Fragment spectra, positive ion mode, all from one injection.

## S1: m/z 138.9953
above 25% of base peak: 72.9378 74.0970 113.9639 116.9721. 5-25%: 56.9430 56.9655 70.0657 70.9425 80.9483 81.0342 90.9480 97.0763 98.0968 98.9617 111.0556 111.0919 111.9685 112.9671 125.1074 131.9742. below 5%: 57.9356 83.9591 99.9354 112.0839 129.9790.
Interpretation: Likely inorganic or metal-containing ion. Observed at 4.7 min.

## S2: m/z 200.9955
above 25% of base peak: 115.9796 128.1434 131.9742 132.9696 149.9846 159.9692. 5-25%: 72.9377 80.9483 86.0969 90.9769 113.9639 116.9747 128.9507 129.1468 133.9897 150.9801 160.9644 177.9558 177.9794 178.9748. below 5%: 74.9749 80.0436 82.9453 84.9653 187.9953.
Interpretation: Likely inorganic or metal-containing ion. Observed at 4.7 min.

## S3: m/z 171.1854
above 25% of base peak: 100.1124 [C6H14N+ (C4H9N lost)]. 5-25%: 72.0451 72.0813 [C4H10N+ (C6H13N lost)] 88.9530 89.0713 128.1435 [C8H18N+ (C2H5N lost)] 142.1464 149.9403 171.1856 [precursor]. below 5%: 55.0550 83.0859 86.0969 90.9037 101.1157 113.1074 [C6H13N2+ (C4H10 lost)] 130.9665 131.9298 148.9770.
Interpretation: C10H23N2+; most likely C10H22N2 as [M+H]+. No structure assigned. Observed at 4.8 min.
Candidates for C10H22N2 [M+H]+, with the chance of each: N,N,N',N'-tetraethylethene-1,2-diamine, CCN(C=CN(CC)CC)CC, p=17% | something else, p=83%

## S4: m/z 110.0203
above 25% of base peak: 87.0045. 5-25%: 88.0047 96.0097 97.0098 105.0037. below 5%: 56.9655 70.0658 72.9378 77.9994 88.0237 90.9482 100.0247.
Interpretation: Reads as magnesium adduct ion (MgC2H4N3O+). Observed at 4.7 min.

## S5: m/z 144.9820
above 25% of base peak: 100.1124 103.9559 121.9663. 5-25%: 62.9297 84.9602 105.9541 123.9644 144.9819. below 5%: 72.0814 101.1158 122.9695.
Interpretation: Likely inorganic or metal-containing ion. Observed at 4.7 min.

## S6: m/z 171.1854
above 25% of base peak: 100.1124 [C6H14N+ (C4H9N lost)]. 5-25%: 72.0450 72.0814 [C4H10N+ (C6H13N lost)] 89.0714 101.1158 113.1076 [C6H13N2+ (C4H10 lost)] 128.1434 [C8H18N+ (C2H5N lost)] 142.1464 149.9402 171.1853 [precursor]. below 5%: 86.0969 88.9530 131.9299 143.1498.
Interpretation: C10H23N2+; most likely C10H22N2 as [M+H]+. No structure assigned. Observed at 4.6 min.
Candidates for C10H22N2 [M+H]+, with the chance of each: N,N,N',N'-tetraethylethene-1,2-diamine, CCN(C=CN(CC)CC)CC, p=17% | something else, p=83%

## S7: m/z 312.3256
above 25% of base peak: 127.1117 [C8H15O+] 312.3256 [precursor]. 5-25%: 69.0707 [C5H9+] 71.0498 [C4H7O+] 80.9483 82.9454 90.9771 107.9670 128.1151 155.1430 [C10H19O+] 186.2215 [C12H28N+] 192.9109 220.9052 248.9001. below 5%: 54.0011 95.0859 [C7H11+] 101.0105 168.9700 239.8223 250.7872.
Interpretation: Ion formula probably C20H42NO+. Observed at 4.8 min.
Candidates for C20H41NO [M+H]+, with the chance of each: 20-aminoicosan-4-one, CCCC(=O)CCCCCCCCCCCCCCCCN, p=24% | 3-(dodecylamino)-3,4,4-trimethylpentan-2-one, CCCCCCCCCCCCNC(C)(C(C)=O)C(C)(C)C, p=4% | something else, p=72%

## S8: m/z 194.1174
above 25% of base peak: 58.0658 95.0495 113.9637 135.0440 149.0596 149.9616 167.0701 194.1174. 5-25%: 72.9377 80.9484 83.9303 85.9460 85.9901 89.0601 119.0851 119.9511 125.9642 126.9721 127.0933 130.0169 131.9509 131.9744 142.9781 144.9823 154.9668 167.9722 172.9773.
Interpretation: C11H16NO2+; most likely C11H15NO2 as [M+H]+. No structure assigned. Observed at 4.9 min.

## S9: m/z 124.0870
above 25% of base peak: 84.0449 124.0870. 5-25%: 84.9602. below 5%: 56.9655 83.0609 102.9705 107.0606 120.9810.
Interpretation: Ion formula probably C6H10N3+. This spectrum alone may not be enough to confirm it. Observed at 4.7 min.

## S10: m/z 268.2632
above 25% of base peak: 69.0705 [C5H9+] 80.9484 83.0860 [C6H11+] 226.2526 [C15H32N+ (C2H2O lost)] 268.2631 [precursor]. 5-25%: 55.0551 [C4H7+] 57.0707 [C4H9+] 60.0451 [C2H6NO+] 71.0862 [C5H11+] 81.0705 [C6H9+] 82.9455 85.1017 [C6H13+] 90.9772 97.1017 [C7H13+] 109.1014 [C8H13+] 111.1172 [C8H15+] 125.1328 [C9H17+] 132.9876 158.9641 227.2554 247.1037 251.2007. below 5%: 67.0296 95.0858 [C7H11+] 112.9108 186.8622.
Interpretation: C17H34NO+; most likely C17H33NO as [M+H]+. No structure assigned. Observed at 4.7 min.

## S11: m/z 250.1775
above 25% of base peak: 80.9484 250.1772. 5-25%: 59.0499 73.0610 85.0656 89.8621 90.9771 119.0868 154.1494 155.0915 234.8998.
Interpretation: The ion is C13H25NNaO2+. This ion alone may not settle the call. Observed at 4.6 min.

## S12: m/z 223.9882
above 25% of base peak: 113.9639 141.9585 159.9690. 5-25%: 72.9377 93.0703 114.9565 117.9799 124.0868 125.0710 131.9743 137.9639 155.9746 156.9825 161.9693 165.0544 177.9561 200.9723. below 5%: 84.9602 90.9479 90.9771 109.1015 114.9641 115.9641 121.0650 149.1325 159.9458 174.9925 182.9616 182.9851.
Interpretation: Likely inorganic or metal-containing ion. Observed at 4.7 min.

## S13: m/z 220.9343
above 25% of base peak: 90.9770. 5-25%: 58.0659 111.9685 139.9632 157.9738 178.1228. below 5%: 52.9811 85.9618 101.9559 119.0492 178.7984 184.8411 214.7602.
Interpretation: Likely inorganic or metal-containing ion. Observed at 4.8 min.

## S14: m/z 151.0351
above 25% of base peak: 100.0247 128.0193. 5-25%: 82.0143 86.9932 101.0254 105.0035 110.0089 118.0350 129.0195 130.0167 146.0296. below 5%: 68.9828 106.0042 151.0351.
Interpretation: Reads as magnesium adduct ion (MgC5H7N2O2+). Observed at 4.7 min.

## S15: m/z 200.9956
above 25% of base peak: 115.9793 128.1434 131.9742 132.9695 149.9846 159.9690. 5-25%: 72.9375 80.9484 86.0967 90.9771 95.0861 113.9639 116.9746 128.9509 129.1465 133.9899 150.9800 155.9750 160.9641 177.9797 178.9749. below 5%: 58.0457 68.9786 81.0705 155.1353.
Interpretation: Likely inorganic or metal-containing ion. Observed at 4.8 min.

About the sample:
Sample origin: Homo sapiens
Acquired on: Q Exactive
Study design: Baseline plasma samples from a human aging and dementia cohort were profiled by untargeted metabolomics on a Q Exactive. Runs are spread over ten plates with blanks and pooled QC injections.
Material: blood plasma
Title: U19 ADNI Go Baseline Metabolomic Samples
